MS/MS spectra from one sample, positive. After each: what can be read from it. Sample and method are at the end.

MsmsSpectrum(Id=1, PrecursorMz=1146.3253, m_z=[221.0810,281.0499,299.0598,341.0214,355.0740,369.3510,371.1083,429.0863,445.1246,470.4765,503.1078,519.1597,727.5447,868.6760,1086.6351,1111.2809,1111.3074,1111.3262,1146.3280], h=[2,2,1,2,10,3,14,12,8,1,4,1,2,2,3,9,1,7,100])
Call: Likely siloxane background ion. Observed at 8.1 min.

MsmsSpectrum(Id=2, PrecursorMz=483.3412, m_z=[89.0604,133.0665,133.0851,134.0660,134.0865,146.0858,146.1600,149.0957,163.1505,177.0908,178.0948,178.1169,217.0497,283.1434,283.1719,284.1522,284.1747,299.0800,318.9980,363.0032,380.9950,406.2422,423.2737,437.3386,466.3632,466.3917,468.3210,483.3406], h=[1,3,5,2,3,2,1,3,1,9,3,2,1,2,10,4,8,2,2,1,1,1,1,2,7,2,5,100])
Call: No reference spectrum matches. No formula scored well. Precursor loses CH2O2 to 437.3386. By mass alone: 89.0604 C4H9O2+. Observed at 4.5 min.

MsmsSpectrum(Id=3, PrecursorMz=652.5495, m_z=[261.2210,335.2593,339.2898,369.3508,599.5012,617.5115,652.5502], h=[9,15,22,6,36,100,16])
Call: Ion formula probably C39H74NO6+. This spectrum alone may not be enough to confirm it. Observed at 6.0 min.

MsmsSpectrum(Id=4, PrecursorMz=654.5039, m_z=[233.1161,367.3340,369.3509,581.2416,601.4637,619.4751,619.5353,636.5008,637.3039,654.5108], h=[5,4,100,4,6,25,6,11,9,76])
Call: Ion formula probably C39H69NNaO5+. This ion alone may not settle the call. Observed at 7.1 min.

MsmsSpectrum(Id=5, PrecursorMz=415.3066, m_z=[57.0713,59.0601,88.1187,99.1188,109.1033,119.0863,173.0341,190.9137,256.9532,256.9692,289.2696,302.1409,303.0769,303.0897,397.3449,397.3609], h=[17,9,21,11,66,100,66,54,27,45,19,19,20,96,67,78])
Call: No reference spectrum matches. No formula scored well. By mass alone: 119.0863 C9H11+, 59.0601 C2H7N2+. Observed at 4.1 min.

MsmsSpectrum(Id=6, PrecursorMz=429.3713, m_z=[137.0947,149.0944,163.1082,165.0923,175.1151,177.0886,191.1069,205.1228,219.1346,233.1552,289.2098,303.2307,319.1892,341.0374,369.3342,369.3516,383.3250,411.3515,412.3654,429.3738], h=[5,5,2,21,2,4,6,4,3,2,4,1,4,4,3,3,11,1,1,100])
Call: The ion is C29H49O2+. Observed at 6.6 min.

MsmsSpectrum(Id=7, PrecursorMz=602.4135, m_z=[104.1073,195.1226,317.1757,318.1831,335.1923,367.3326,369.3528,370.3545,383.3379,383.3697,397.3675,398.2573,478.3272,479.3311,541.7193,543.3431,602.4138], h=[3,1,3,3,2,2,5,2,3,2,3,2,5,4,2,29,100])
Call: Tentatively the lipid PC O-22:0 (C30H62NO7P, [M+Na]+). Observed at 4.3 min.

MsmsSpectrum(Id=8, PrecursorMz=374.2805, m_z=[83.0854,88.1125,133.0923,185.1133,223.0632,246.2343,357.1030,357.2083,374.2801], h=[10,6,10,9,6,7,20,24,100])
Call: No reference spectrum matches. No formula scored well. By mass alone: 88.1125 C5H14N+, 83.0854 C6H11+. Observed at 3.9 min.

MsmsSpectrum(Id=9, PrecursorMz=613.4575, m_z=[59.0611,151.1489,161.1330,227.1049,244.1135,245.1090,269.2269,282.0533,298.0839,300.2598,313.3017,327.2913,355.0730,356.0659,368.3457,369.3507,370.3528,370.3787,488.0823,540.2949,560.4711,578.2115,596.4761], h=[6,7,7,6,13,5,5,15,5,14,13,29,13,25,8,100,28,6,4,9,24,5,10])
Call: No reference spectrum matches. No formula scored well. By mass alone: 161.1330 C12H17+, 151.1489 C11H19+, 59.0611 C2H7N2+. Observed at 5.6 min.

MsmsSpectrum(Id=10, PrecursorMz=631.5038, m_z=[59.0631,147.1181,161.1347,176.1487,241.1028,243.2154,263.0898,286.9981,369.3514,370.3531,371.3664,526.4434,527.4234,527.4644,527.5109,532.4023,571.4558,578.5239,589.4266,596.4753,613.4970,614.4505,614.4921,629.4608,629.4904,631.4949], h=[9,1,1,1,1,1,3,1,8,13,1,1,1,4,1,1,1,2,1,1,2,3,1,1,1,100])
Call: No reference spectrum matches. No formula scored well. Precursor loses H2O to 613.4970. By mass alone: 147.1181 C11H15+. Observed at 6.5 min.

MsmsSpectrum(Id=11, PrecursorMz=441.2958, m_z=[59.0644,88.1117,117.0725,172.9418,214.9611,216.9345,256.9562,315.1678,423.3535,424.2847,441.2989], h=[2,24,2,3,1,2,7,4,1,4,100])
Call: The ion is C26H42NaO4+. This ion alone may not settle the call. Observed at 5.0 min.

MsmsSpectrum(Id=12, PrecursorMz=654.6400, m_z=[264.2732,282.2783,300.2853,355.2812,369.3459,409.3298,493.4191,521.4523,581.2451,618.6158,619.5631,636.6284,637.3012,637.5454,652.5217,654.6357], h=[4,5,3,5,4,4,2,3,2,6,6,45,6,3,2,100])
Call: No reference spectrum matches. Ranked ion formulas (unconfirmed): C41H84NO4+ (score 0.80, explains 29%). Top candidate: [M+H]+ of C41H83NO4. Observed at 8.4 min.

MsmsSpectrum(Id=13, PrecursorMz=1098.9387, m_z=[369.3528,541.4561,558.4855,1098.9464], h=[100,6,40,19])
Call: Ion formula probably C72H124NO6+. This ion alone may not settle the call. Observed at 8.0 min.

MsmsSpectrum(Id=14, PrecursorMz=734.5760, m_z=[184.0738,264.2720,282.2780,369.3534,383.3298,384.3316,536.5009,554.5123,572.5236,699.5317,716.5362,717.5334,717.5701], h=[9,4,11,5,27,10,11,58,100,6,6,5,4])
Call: The ion is C40H80NO10+. A better scan would help confirm this. Observed at 5.7 min.

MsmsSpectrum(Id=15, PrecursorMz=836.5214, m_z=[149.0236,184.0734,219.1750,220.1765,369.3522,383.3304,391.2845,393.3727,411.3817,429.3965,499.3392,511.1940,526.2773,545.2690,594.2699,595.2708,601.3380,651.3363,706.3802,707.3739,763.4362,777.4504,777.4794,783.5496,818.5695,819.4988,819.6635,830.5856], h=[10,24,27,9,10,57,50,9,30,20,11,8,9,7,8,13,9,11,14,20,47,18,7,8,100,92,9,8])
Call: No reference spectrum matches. No formula scored well. Precursor loses NH3 to 819.4988, C3H9N to 777.4504. Observed at 4.6 min.

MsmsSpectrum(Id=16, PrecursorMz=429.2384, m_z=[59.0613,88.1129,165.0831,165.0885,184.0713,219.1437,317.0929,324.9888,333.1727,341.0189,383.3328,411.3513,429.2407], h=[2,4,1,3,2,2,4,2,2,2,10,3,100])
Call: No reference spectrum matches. No formula scored well. By mass alone: 88.1129 C5H14N+, 59.0613 C2H7N2+. Observed at 3.9 min.

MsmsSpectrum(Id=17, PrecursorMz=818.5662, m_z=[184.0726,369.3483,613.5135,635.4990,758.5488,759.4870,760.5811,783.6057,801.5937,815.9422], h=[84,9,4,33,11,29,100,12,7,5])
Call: Ion formula probably C45H82NNaO8P+. Observed at 6.6 min.

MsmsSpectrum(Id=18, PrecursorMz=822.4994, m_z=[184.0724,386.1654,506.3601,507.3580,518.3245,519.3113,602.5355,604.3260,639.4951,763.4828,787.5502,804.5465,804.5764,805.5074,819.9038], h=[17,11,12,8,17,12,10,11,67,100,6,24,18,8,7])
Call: Ion formula probably C48H69N3NaO7+. This ion alone may not settle the call. Observed at 5.1 min.

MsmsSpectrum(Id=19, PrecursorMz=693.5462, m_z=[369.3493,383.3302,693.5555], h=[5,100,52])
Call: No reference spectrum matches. Ranked ion formulas (unconfirmed): C44H74N2O2P+ (score 0.11, explains 95%). Observed at 7.5 min.

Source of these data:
Organism or sample type: Rattus norvegicus
Time: 52 weeks of diet
Treatment: ad libitum feeding
Material: plasma
Method: reversed phase LC-QTOF
Genotype: high capacity runner
Feeding state: Fast
Project: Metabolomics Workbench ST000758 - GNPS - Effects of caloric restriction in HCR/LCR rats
